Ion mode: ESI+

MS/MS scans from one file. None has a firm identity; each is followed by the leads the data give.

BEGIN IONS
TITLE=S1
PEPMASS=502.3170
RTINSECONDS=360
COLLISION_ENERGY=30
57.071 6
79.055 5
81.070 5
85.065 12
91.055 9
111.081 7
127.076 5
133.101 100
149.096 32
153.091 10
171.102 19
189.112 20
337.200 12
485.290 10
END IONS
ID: [M+NH4]+ of C29H40O6, probably CCCc1ccc(C2OC(C(O)CO)C3OC(c4ccc(CCC)cc4)OC(CCC)C3O2)cc1. Confidence 0.80.
Peak formulas, by exact mass: m/z 57.071 C4H9+; m/z 79.055 C6H7+; m/z 81.070 C6H9+; m/z 85.065 C5H9O+; m/z 91.055 C7H7+ benzyl/tropylium; m/z 111.081 C7H11O+; m/z 127.076 C7H11O2+; m/z 133.101 C10H13+; m/z 149.096 C10H13O+; m/z 153.091 C9H13O2+; m/z 171.102 C9H15O3+; m/z 189.112 C9H17O4+; m/z 485.290 C29H41O6+ (NH3 lost)
Ranked candidates for C29H40O6 [M+NH4]+: CCCc1ccc(C2OC(C(O)CO)C3OC(c4ccc(CCC)cc4)OC(CCC)C3O2)cc1, p=0.80; none of these, p=0.20

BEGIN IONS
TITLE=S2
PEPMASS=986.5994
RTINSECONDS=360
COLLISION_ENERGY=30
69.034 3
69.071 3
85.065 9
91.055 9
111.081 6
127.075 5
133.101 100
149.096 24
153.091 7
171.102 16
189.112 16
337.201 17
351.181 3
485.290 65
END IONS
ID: [2M+NH4]+ of C29H40O6, probably CCCc1ccc(C2OC(C(O)CO)C3OC(c4ccc(CCC)cc4)OC(CCC)C3O2)cc1. This ion alone may not settle the call. Confidence 0.75.
Peak formulas, by exact mass: m/z 85.065 C5H9O+; m/z 91.055 C7H7+ benzyl/tropylium; m/z 111.081 C7H11O+; m/z 127.075 C7H11O2+; m/z 133.101 C10H13+; m/z 149.096 C10H13O+; m/z 153.091 C9H13O2+; m/z 171.102 C9H15O3+; m/z 189.112 C9H17O4+; m/z 485.290 C29H41O6+

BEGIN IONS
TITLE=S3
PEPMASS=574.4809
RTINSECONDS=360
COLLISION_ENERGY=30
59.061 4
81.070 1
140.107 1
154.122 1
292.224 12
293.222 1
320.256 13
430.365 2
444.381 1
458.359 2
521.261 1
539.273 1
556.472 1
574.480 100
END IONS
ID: Fragments with one fitting formula: 140.107 C8H14NO+, 59.061 C2H7N2+. Formula: undetermined. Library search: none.

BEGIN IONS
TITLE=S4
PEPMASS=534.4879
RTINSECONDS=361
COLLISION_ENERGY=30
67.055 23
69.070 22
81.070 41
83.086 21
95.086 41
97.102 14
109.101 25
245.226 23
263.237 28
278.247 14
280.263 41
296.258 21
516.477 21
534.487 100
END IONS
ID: Fragments with one fitting formula: 109.101 C8H13+, 97.102 C7H13+, 95.086 C7H11+, 83.086 C6H11+, 81.070 C6H9+, 69.070 C5H9+, 67.055 C5H7+. Formula: undetermined. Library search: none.

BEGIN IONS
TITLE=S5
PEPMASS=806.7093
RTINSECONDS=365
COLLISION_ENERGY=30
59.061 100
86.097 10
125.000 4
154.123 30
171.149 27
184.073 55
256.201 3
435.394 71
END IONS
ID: Fragments with one fitting formula: 86.097 C5H12N+, 59.061 C2H7N2+. Formula: undetermined. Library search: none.

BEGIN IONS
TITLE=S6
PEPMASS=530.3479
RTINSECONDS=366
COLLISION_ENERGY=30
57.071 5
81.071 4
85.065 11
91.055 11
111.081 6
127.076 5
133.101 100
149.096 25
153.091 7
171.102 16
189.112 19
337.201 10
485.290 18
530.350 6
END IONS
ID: Likely formula C31H44O6 ([M+NH4]+, ion C31H48NO6+). Confidence 0.90.
Peak formulas, by exact mass: m/z 57.071 C4H9+; m/z 81.071 C6H9+; m/z 85.065 C5H9O+; m/z 91.055 C7H7+; m/z 111.081 C7H11O+; m/z 127.076 C7H11O2+; m/z 133.101 C10H13+; m/z 149.096 C10H13O+; m/z 153.091 C9H13O2+; m/z 171.102 C9H15O3+; m/z 189.112 C9H17O4+; m/z 530.350 C31H48NO6+ (precursor)

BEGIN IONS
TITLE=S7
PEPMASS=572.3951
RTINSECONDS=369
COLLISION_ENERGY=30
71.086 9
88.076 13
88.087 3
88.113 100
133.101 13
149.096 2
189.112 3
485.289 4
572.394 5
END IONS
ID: Fragments with one fitting formula: 88.113 C5H14N+, 88.076 C4H10NO+, 71.086 C5H11+. Formula: undetermined. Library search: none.

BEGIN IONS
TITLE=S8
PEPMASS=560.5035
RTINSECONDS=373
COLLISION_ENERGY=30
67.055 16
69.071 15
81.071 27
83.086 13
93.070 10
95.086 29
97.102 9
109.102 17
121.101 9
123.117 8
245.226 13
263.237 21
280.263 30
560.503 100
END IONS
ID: Ion formula C36H66NO3+; adduct and structure open. Confidence 0.94.
Peak formulas, by exact mass: m/z 67.055 C5H7+; m/z 69.071 C5H9+; m/z 81.071 C6H9+; m/z 83.086 C6H11+; m/z 93.070 C7H9+; m/z 95.086 C7H11+; m/z 97.102 C7H13+; m/z 109.102 C8H13+; m/z 121.101 C9H13+; m/z 123.117 C9H15+; m/z 245.226 C18H29+; m/z 263.237 C18H31O+; m/z 560.503 C36H66NO3+ (precursor)
Ranked candidates for C36H62O3 [M+NH4]+: CCC=CCC=CCC=CCCCCCCCC(=O)OC(=O)CCCCCCCC=CCCCCCCCC, p=0.19; none of these, p=0.81

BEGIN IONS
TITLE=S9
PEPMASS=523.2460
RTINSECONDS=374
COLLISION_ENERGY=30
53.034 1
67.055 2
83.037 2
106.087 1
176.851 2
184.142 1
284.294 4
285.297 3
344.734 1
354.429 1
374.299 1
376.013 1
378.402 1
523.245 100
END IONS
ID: Ion formula C29H40KO6+; adduct and structure open. This ion alone may not settle the call.

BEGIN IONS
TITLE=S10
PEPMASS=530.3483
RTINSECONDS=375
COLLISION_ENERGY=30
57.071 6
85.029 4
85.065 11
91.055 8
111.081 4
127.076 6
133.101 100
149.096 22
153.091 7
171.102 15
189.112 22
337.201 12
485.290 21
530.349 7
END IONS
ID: Likely formula C31H44O6 ([M+NH4]+, ion C31H48NO6+). Confidence 0.89.
Peak formulas, by exact mass: m/z 57.071 C4H9+; m/z 85.029 C4H5O2+; m/z 85.065 C5H9O+; m/z 91.055 C7H7+; m/z 111.081 C7H11O+; m/z 127.076 C7H11O2+; m/z 133.101 C10H13+; m/z 149.096 C10H13O+; m/z 153.091 C9H13O2+; m/z 171.102 C9H15O3+; m/z 189.112 C9H17O4+; m/z 485.290 C29H41O6+ (C2H7N lost); m/z 530.349 C31H48NO6+ (precursor)

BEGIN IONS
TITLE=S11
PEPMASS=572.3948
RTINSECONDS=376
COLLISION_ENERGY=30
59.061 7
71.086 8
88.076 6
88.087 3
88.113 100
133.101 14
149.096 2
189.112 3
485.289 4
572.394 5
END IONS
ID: Fragments with one fitting formula: 88.113 C5H14N+, 88.076 C4H10NO+, 71.086 C5H11+, 59.061 C2H7N2+. Formula: undetermined. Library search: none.

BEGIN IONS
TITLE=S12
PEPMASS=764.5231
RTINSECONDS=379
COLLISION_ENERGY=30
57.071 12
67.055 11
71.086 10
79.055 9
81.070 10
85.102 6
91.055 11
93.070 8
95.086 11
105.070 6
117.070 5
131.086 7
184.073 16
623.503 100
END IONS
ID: Ion formula C43H75NO8P+; adduct and structure open.

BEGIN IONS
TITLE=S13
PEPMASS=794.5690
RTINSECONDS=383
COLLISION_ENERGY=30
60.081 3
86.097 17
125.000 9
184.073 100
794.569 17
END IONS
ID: Best ion formula, uncertain: C45H81NO8P+. Confidence 0.62.
Peak formulas, by exact mass: m/z 86.097 C5H12N+; m/z 125.000 C2H6O4P+; m/z 184.073 C5H15NO4P+; m/z 794.569 C45H81NO8P+ (precursor)

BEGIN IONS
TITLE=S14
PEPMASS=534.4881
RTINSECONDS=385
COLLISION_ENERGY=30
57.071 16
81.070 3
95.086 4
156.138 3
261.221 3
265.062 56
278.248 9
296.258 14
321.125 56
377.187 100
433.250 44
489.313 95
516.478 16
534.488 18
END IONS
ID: Best ion formula, uncertain: C34H64NO3+. Much of the strong signal is not assigned to this ion.

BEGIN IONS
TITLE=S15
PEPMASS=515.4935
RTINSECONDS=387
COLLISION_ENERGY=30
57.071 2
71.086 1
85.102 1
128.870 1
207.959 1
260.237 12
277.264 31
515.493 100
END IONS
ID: Best ion formula, uncertain: C34H63N2O+.

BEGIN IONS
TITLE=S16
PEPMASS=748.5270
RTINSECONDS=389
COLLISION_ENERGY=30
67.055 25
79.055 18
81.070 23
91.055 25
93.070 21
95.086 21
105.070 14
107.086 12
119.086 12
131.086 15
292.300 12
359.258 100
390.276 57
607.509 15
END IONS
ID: Ion formula C43H75NO7P+; adduct and structure open. Confidence 0.97.
Peak formulas, by exact mass: m/z 67.055 C5H7+; m/z 79.055 C6H7+; m/z 81.070 C6H9+; m/z 91.055 C7H7+; m/z 93.070 C7H9+; m/z 95.086 C7H11+; m/z 105.070 C8H9+; m/z 107.086 C8H11+; m/z 119.086 C9H11+; m/z 131.086 C10H11+

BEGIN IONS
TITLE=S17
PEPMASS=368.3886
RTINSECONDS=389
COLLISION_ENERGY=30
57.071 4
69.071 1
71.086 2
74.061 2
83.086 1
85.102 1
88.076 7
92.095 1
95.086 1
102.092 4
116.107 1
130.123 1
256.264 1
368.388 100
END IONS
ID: [M+H]+ of C24H49NO; a weak lead is tetracosanamide, CCCCCCCCCCCCCCCCCCCCCCCC(N)=O or something close to it. Class: Fatty Acyls. Confidence 0.52.
Peak formulas, by exact mass: m/z 57.071 C4H9+; m/z 69.071 C5H9+; m/z 71.086 C5H11+; m/z 74.061 C3H8NO+; m/z 83.086 C6H11+; m/z 85.102 C6H13+; m/z 88.076 C4H10NO+; m/z 95.086 C7H11+; m/z 102.092 C5H12NO+; m/z 116.107 C6H14NO+; m/z 130.123 C7H16NO+; m/z 256.264 C16H34NO+; m/z 368.388 C24H50NO+ (precursor)
Ranked candidates for C24H49NO [M+H]+: tetracosanamide, CCCCCCCCCCCCCCCCCCCCCCCC(N)=O, p=0.38; none of these, p=0.62

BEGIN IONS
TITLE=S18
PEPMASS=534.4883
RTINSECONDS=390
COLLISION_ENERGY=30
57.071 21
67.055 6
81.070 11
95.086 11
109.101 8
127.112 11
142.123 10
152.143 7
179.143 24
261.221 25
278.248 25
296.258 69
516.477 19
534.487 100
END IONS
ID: Best ion formula, uncertain: C34H64NO3+.

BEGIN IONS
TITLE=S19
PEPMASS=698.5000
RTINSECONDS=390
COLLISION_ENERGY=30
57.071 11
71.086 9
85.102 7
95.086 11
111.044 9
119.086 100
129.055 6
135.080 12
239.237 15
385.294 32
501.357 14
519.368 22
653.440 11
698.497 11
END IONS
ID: Best ion formula, uncertain: C42H68NO7+. A better scan would help confirm this. Confidence 0.71.
Peak formulas, by exact mass: m/z 57.071 C4H9+; m/z 71.086 C5H11+; m/z 85.102 C6H13+; m/z 95.086 C7H11+; m/z 111.044 C6H7O2+; m/z 119.086 C9H11+; m/z 129.055 C6H9O3+; m/z 135.080 C9H11O+; m/z 698.497 C42H68NO7+ (precursor)
Ranked candidates for C42H64O7 [M+NH4]+: CCCCCCCCCCCCCCCCCC(=O)OCC(O)C1OC(c2ccc(C)c(C)c2)OC2COC(c3ccc(C)c(C)c3)OC21, p=0.21; none of these, p=0.79

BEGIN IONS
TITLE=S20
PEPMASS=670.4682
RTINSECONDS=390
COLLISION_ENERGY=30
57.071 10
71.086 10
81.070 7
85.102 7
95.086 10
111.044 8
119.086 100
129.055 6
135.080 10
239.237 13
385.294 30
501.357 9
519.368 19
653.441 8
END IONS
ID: Likely formula C40H60O7 ([M+NH4]+, ion C40H64NO7+). Confidence 0.80.
Peak formulas, by exact mass: m/z 57.071 C4H9+; m/z 71.086 C5H11+; m/z 81.070 C6H9+; m/z 85.102 C6H13+; m/z 95.086 C7H11+; m/z 111.044 C6H7O2+; m/z 119.086 C9H11+; m/z 129.055 C6H9O3+; m/z 135.080 C9H11O+

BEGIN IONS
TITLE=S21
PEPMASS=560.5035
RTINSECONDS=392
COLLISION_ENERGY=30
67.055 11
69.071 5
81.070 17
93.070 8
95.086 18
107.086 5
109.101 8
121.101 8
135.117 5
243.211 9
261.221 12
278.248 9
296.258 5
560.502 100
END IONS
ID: Fragments with one fitting formula: 135.117 C10H15+, 121.101 C9H13+, 109.101 C8H13+, 107.086 C8H11+, 95.086 C7H11+, 93.070 C7H9+, 81.070 C6H9+, 69.071 C5H9+, 67.055 C5H7+. Formula: undetermined. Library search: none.

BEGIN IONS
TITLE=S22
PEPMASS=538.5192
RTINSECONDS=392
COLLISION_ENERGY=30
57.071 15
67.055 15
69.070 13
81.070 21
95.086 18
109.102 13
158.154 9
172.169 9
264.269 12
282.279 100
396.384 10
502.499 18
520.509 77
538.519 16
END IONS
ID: Ion formula C34H68NO3+; adduct and structure open.

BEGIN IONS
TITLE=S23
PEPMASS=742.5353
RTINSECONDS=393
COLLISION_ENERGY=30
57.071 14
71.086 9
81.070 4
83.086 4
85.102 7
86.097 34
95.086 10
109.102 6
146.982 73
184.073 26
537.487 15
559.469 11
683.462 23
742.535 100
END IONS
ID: Likely formula C39H78NO8P ([M+Na]+, ion C39H78NNaO8P+). Confidence 0.88.
Peak formulas, by exact mass: m/z 57.071 C4H9+; m/z 71.086 C5H11+; m/z 81.070 C6H9+; m/z 83.086 C6H11+; m/z 85.102 C6H13+; m/z 86.097 C5H12N+; m/z 95.086 C7H11+; m/z 109.102 C8H13+; m/z 146.982 C2H5NaO4P+; m/z 537.487 C32H66NaO4+; m/z 742.535 C39H78NNaO8P+ (precursor)

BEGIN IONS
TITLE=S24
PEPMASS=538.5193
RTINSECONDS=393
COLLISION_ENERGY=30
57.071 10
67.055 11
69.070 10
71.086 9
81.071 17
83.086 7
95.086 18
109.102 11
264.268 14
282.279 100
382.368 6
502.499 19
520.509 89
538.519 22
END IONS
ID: Ion formula C34H68NO3+; adduct and structure open.

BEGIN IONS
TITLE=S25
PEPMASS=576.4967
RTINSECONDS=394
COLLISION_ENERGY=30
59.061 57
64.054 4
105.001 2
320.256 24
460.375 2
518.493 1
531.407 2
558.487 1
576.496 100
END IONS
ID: Ion formula C34H67NNaO4+; adduct and structure open. This ion alone may not settle the call.

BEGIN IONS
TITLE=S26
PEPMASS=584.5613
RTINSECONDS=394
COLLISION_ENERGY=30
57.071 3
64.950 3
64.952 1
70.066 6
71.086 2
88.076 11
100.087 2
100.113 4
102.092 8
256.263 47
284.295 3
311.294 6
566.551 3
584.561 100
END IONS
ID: Best ion formula, uncertain: C36H74NO4+.

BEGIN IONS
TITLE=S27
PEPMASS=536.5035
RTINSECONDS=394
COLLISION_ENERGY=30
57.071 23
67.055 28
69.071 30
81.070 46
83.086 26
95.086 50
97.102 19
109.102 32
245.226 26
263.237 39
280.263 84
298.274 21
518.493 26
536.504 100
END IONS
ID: Likely formula C34H65NO3 ([M+H]+, ion C34H66NO3+). Confidence 0.78.
Peak formulas, by exact mass: m/z 57.071 C4H9+; m/z 67.055 C5H7+; m/z 69.071 C5H9+; m/z 81.070 C6H9+; m/z 83.086 C6H11+; m/z 95.086 C7H11+; m/z 97.102 C7H13+; m/z 109.102 C8H13+; m/z 245.226 C18H29+; m/z 263.237 C18H31O+; m/z 536.504 C34H66NO3+ (precursor)

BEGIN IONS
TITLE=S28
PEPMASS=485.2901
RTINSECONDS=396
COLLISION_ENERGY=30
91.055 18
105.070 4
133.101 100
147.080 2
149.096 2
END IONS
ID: [M+H]+ of C29H40O6, probably CCCc1ccc(C2OC(C(O)CO)C3OC(c4ccc(CCC)cc4)OC(CCC)C3O2)cc1. Confidence 0.87.
Peak formulas, by exact mass: m/z 91.055 C7H7+ benzyl/tropylium; m/z 133.101 C10H13+
Ranked candidates for C29H40O6 [M+H]+: CCCc1ccc(C2OC(C(O)CO)C3OC(c4ccc(CCC)cc4)OC(CCC)C3O2)cc1, p=0.87; none of these, p=0.13

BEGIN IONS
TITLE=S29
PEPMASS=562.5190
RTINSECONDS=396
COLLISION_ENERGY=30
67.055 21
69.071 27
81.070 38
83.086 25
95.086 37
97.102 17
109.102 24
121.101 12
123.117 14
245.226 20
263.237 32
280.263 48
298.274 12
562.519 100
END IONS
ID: Fragments with one fitting formula: 123.117 C9H15+, 121.101 C9H13+, 109.102 C8H13+, 97.102 C7H13+, 95.086 C7H11+, 83.086 C6H11+, 81.070 C6H9+, 69.071 C5H9+, 67.055 C5H7+. Formula: undetermined. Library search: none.
